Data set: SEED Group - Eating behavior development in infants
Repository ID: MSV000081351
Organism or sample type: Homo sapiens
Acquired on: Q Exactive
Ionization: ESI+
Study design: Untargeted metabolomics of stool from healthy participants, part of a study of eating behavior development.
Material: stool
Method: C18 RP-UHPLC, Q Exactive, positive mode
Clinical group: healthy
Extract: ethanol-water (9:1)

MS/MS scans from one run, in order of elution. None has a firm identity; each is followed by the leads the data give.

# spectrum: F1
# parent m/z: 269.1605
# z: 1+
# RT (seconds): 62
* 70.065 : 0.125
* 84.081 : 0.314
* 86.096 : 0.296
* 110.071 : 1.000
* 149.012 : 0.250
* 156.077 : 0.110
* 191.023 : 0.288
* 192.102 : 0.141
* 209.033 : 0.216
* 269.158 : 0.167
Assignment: [M+H]+ of C12H20N4O3; a weak lead is Histidinyl-Isoleucine, CCC(C)C(NC(=O)C(N)Cc1c[nH]cn1)C(=O)O or something close to it. Likely class: Carboxylic acids and derivatives. Estimated probability 0.69.
Candidates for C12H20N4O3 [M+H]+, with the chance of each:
Histidinyl-Isoleucine, CCC(C)C(NC(=O)C(N)Cc1c[nH]cn1)C(=O)O (0.16)
Histidinyl-Leucine, CC(C)CC(NC(=O)C(N)Cc1c[nH]cn1)C(=O)O (0.07)
other (0.77)
Assigned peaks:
70.065 C4H8N+
84.081 C5H10N+
86.096 C5H12N+
110.071 C5H8N3+
156.077 C6H10N3O2+
192.102 C11H14NO2+ loss of CH7N3O
269.158 precursor

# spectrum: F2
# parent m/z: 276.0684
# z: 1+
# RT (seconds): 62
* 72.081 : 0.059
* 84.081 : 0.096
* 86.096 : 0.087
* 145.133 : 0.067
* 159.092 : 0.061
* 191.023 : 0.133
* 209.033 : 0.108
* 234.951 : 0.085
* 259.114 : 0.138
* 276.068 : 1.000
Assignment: Best ion formula, uncertain: C14H14NO3S+. This spectrum alone may not be enough to confirm it.

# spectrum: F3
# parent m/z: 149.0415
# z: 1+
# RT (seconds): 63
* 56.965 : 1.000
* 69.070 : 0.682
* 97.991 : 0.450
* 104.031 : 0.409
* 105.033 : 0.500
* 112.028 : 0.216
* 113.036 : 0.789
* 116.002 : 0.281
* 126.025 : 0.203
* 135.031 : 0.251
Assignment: No confident match or formula.
